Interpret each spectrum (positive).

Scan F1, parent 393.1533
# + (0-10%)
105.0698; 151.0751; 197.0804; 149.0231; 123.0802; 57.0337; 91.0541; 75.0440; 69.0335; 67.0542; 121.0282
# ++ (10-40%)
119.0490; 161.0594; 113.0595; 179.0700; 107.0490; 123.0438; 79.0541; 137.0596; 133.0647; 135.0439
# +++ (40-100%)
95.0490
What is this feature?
Ion formula probably C20H25O8+. Eluted at 2.1 min.
Peak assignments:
- 197.0804 C10H13O4+ (C10H12O4 lost)
- 179.0700 C10H11O3+
- 161.0594 C10H9O2+
- 151.0751 C9H11O2+
- 149.0231 C8H5O3+
- 137.0596 C8H9O2+
- 135.0439 C8H7O2+
- 133.0647 C9H9O+
- 123.0802 C8H11O+
- 123.0438 C7H7O2+
- 121.0282 C7H5O2+
- 119.0490 C8H7O+
- 113.0595 C6H9O2+
- 107.0490 C7H7O+
- 105.0698 C8H9+
- 95.0490 C6H7O+
- 91.0541 C7H7+
- 79.0541 C6H7+
- 75.0440 C3H7O2+
- 69.0335 C4H5O+
- 67.0542 C5H7+
- 57.0337 C3H5O+
Candidates, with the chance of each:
- Vermiculine, CC(=O)CC1CCC(=O)C=CC(=O)OC(CC(C)=O)CCC(=O)C=CC(=O)O1 as [M+H]+: 19%
- Diplopyrone, CC(O)C1C=CC2OC(=O)C=CC2O1 as [2M+H]+: 10%
- Diplobifuranylone D, CC(O)C1C=CC(C2C=CC(=O)O2)O1 as [2M+H]+: 3%
- something else: 68%

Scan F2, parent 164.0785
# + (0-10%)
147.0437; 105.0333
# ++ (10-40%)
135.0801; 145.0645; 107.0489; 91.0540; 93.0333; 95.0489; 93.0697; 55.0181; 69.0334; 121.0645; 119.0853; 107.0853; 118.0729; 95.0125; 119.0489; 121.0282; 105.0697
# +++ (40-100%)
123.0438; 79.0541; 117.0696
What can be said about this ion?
By mass alone: 95.0489 C6H7O+, 69.0334 C4H5O+, 55.0181 C3H3O+. Eluted at 2.1 min.

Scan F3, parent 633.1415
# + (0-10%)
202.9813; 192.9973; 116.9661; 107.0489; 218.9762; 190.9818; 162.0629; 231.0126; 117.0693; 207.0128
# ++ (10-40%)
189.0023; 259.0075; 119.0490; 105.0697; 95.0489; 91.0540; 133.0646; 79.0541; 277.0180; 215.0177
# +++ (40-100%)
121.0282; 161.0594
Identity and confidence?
Formula candidates: C27H30NaO16+ (score 0.64, explains 93%). The first would be C27H30O16 as [M+Na]+. Assuming C27H30NaO16+: fragment formulas: 277.0180 C9H9O10+, 259.0075 C9H7O9+, 231.0126 C8H7O8+, 215.0177 C8H7O7+, 207.0128 C6H7O8+, 192.9973 C5H5O8+, 190.9818 C5H3O8+, 189.0023 C6H5O7+, 161.0594 C10H9O2+, 133.0646 C9H9O+, 121.0282 C7H5O2+, 119.0490 C8H7O+, 117.0693 C9H9+, 107.0489 C7H7O+, 105.0697 C8H9+, 95.0489 C6H7O+, 91.0540 C7H7+, 79.0541 C6H7+. Eluted at 2.3 min.

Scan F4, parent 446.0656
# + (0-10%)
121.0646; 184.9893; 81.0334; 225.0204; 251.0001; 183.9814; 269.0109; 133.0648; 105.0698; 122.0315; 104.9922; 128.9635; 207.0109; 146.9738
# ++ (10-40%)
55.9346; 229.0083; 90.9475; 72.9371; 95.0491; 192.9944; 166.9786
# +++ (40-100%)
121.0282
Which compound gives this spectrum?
By mass alone: 121.0646 C8H9O+, 105.0698 C8H9+, 95.0491 C6H7O+, 81.0334 C5H5O+. Eluted at 2.3 min.

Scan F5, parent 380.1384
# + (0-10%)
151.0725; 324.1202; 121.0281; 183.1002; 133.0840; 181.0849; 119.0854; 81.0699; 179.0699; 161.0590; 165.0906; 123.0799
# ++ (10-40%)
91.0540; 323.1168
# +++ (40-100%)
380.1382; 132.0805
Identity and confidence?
Tentatively Benzomalvin B, CN1C(=O)c2ccccc2-n2c(nc3ccccc3c2=O)C1=Cc1ccccc1 (C24H17N3O2, [M+H]+). Likely class: Pyrimidodiazepines. Eluted at 2.3 min.
Peak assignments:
- 380.1382 precursor
- 323.1168 C22H15N2O+ (C2H3NO lost)
- 132.0805 C9H10N+
- 121.0281 C7H5O2+
- 91.0540 C7H7+
Candidates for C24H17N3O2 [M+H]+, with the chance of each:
- Benzomalvin B, CN1C(=O)c2ccccc2-n2c(nc3ccccc3c2=O)C1=Cc1ccccc1: 69%
- something else: 31%

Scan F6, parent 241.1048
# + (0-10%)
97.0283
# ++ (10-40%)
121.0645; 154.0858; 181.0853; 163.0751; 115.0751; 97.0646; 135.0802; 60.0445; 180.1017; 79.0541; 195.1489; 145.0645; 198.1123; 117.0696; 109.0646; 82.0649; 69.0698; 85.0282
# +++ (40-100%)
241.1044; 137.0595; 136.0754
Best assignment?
By mass alone: 136.0754 C8H10NO+, 117.0696 C9H9+, 115.0751 C6H11O2+, 97.0646 C6H9O+, 85.0282 C4H5O2+, 82.0649 C5H8N+, 79.0541 C6H7+, 69.0698 C5H9+, 60.0445 C2H6NO+. Commonly read as 136.0754 (tyrosine immonium), though other structures fit. Eluted at 2.3 min.

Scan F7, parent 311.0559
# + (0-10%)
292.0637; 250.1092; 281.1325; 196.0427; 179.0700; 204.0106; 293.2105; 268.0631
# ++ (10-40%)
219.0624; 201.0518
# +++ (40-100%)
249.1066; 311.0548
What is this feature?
Ion formula probably C12H16NaO6S+. Another ion of the same compound would help confirm this. Eluted at 2.4 min.

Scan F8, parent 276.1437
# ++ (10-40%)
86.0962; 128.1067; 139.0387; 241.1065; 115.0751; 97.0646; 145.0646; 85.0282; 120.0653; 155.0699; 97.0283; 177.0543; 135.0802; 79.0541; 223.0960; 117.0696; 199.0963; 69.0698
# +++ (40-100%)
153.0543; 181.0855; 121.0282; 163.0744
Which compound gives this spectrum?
Ion formula probably C12H22NO6+. Another ion of the same compound would help confirm this. Eluted at 2.4 min.
Peak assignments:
- 241.1065 C12H17O5+ (H2O + NH3 lost)
- 223.0960 C12H15O4+ (2 H2O + NH3 lost)
- 199.0963 C10H15O4+ (C2H7NO2 lost)
- 181.0855 C10H13O3+ (C2H9NO3 lost)
- 177.0543 C10H9O3+ (C2H13NO3 lost)
- 163.0744 C10H11O2+ (C2H11NO4 lost)
- 155.0699 C8H11O3+ (C4H11NO3 lost)
- 145.0646 C10H9O+ (C2H13NO5 lost)
- 139.0387 C7H7O3+ (C5H15NO3 lost)
- 135.0802 C9H11O+ (C3H11NO5 lost)
- 121.0282 C7H5O2+ (C5H17NO4 lost)
- 117.0696 C9H9+ (C3H13NO6 lost)
- 115.0751 C6H11O2+ (C6H11NO4 lost)
- 97.0646 C6H9O+ (C6H13NO5 lost)
- 97.0283 C5H5O2+ (C7H17NO4 lost)
- 85.0282 C4H5O2+ (C8H17NO4 lost)
- 79.0541 C6H7+ (C6H15NO6 lost)
- 69.0698 C5H9+

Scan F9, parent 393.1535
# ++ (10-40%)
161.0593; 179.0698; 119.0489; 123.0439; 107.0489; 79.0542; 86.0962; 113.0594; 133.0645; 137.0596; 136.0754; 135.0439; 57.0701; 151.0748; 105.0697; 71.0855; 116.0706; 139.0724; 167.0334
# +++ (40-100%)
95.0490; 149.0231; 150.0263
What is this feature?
By mass alone: 137.0596 C8H9O2+, 136.0754 C8H10NO+, 123.0439 C7H7O2+, 116.0706 C5H10NO2+, 113.0594 C6H9O2+, 107.0489 C7H7O+, 105.0697 C8H9+, 95.0490 C6H7O+, 86.0962 C5H12N+, 79.0542 C6H7+, 71.0855 C5H11+, 57.0701 C4H9+. Commonly read as 86.0962 (leucine or isoleucine immonium), though other structures fit. Eluted at 2.5 min.

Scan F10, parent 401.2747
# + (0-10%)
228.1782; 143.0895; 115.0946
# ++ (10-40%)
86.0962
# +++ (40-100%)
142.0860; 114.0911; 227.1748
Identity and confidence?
Ion C19H37N4O5+, likely [M+H]+ of C19H36N4O5; structure open. Another ion of the same compound would help confirm this. Eluted at 2.5 min.
Peak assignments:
- 227.1748 C12H23N2O2+ (C7H14N2O3 lost)
- 142.0860 C7H12NO2+
- 114.0911 C6H12NO+
- 86.0962 C5H12N+

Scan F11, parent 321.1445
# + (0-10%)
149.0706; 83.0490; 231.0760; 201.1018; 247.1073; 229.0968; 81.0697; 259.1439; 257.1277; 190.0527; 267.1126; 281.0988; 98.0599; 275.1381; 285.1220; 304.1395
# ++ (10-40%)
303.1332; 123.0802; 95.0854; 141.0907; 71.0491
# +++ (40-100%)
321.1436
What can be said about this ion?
Ion C16H21N2O5+, likely [M+H]+ of C16H20N2O5; structure open. This scan alone may not settle the call. Eluted at 2.5 min.
Peak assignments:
- 321.1436 precursor
- 303.1332 C16H19N2O4+ (H2O lost)
- 285.1220 C16H17N2O3+ (2 H2O lost)
- 275.1381 C15H19N2O3+ (CH2O2 lost)
- 267.1126 C16H15N2O2+ (3 H2O lost)
- 259.1439 C15H19N2O2+ (CH2O3 lost)
- 257.1277 C15H17N2O2+ (CH2O2 + H2O lost)
- 247.1073 C13H15N2O3+ (C3H6O2 lost)
- 231.0760 C12H11N2O3+ (C4H10O2 lost)
- 229.0968 C13H13N2O2+ (C3H8O3 lost)
- 201.1018 C12H13N2O+ (C4H8O4 lost)
- 149.0706 C8H9N2O+ (C8H12O4 lost)
- 141.0907 C8H13O2+ (C8H8N2O3 lost)
- 123.0802 C8H11O+ (C8H10N2O4 lost)
- 98.0599 C5H8NO+
- 95.0854 C7H11+
- 83.0490 C5H7O+
- 81.0697 C6H9+
- 71.0491 C4H7O+

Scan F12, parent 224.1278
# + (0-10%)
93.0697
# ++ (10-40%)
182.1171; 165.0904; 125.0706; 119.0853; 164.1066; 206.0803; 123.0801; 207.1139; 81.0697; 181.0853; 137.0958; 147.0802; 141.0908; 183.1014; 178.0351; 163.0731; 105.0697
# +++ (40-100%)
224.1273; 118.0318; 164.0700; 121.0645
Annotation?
Composition C12H18NO3+; not identified further. This scan alone may not settle the call. Eluted at 2.5 min.
Peak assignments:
- 224.1273 precursor
- 183.1014 C10H15O3+ (C2H3N lost)
- 182.1171 C10H16NO2+ (C2H2O lost)
- 181.0853 C10H13O3+ (C2H5N lost)
- 165.0904 C10H13O2+ (C2H5NO lost)
- 164.1066 C10H14NO+ (C2H4O2 lost)
- 164.0700 C9H10NO2+ (C3H8O lost)
- 147.0802 C10H11O+ (C2H7NO2 lost)
- 141.0908 C8H13O2+ (C4H5NO lost)
- 137.0958 C9H13O+ (C3H5NO2 lost)
- 123.0801 C8H11O+ (C4H7NO2 lost)
- 121.0645 C8H9O+ (C4H9NO2 lost)
- 119.0853 C9H11+ (C3H7NO3 lost)
- 105.0697 C8H9+ (C4H9NO3 lost)
- 93.0697 C7H9+ (C5H9NO3 lost)
- 81.0697 C6H9+ (C6H9NO3 lost)

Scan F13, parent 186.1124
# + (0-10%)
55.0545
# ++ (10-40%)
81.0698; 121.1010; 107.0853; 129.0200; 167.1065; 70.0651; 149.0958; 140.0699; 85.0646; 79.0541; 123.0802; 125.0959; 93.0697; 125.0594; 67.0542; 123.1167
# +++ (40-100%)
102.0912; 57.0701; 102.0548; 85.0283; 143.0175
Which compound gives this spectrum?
Ion C9H16NO3+, likely [M+H]+ of C9H15NO3; structure open. Eluted at 2.5 min.
Peak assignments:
- 140.0699 C7H10NO2+ (C2H6O lost)
- 125.0959 C8H13O+ (CH3NO2 lost)
- 125.0594 C7H9O2+ (C2H7NO lost)
- 123.0802 C8H11O+ (CH5NO2 lost)
- 107.0853 C8H11+ (CH5NO3 lost)
- 102.0912 C5H12NO+ (C4H4O2 lost)
- 102.0548 C4H8NO2+ (C5H8O lost)
- 93.0697 C7H9+ (C2H7NO3 lost)
- 85.0646 C5H9O+ (C4H7NO2 lost)
- 85.0283 C4H5O2+ (C5H11NO lost)
- 81.0698 C6H9+ (C3H7NO3 lost)
- 79.0541 C6H7+ (C3H9NO3 lost)
- 70.0651 C4H8N+ (C5H8O3 lost)
- 67.0542 C5H7+ (C4H9NO3 lost)
- 57.0701 C4H9+ (C5H7NO3 lost)
- 55.0545 C4H7+ (C5H9NO3 lost)
Candidates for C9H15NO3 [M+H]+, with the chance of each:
- CC(=O)CC(=O)NC(=O)CC(C)C (in silico): 7%
- 2-methyl-N-(3-oxobutanoyl)butanamide, CCC(C)C(=O)NC(=O)CC(C)=O: 6%
- N-(3-oxobutanoyl)pentanamide, CCCCC(=O)NC(=O)CC(C)=O: 4%
- something else: 83%

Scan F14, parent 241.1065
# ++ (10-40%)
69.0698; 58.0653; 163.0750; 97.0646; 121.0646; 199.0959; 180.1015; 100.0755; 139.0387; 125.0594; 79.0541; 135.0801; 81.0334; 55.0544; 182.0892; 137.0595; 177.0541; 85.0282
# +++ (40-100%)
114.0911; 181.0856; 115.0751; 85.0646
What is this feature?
Ion C12H17O5+, likely [M+H]+ of C12H16O5; structure open. Eluted at 2.5 min.
Peak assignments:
- 199.0959 C10H15O4+ (C2H2O lost)
- 181.0856 C10H13O3+ (C2H4O2 lost)
- 177.0541 C10H9O3+ (C2H8O2 lost)
- 163.0750 C10H11O2+ (C2H6O3 lost)
- 139.0387 C7H7O3+ (C5H10O2 lost)
- 137.0595 C8H9O2+ (C4H8O3 lost)
- 135.0801 C9H11O+ (C3H6O4 lost)
- 125.0594 C7H9O2+ (C5H8O3 lost)
- 121.0646 C8H9O+ (C4H8O4 lost)
- 115.0751 C6H11O2+ (C6H6O3 lost)
- 97.0646 C6H9O+ (C6H8O4 lost)
- 85.0646 C5H9O+ (C7H8O4 lost)
- 85.0282 C4H5O2+ (C8H12O3 lost)
- 81.0334 C5H5O+ (C7H12O4 lost)
- 79.0541 C6H7+ (C6H10O5 lost)
- 69.0698 C5H9+ (C7H8O5 lost)
- 55.0544 C4H7+ (C8H10O5 lost)

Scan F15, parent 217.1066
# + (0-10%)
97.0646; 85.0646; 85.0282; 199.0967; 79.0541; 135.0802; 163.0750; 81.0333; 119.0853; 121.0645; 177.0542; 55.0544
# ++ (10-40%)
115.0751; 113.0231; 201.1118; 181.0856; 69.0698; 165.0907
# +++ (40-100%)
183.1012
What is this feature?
Ion formula probably C10H17O5+. Eluted at 2.6 min.

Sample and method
Organism: Alternaria
MS platform: Q Exactive
This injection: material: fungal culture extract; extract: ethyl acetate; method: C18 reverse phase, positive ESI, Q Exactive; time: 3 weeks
Dataset: Chemical and Genetic Fungal Diversity
Repository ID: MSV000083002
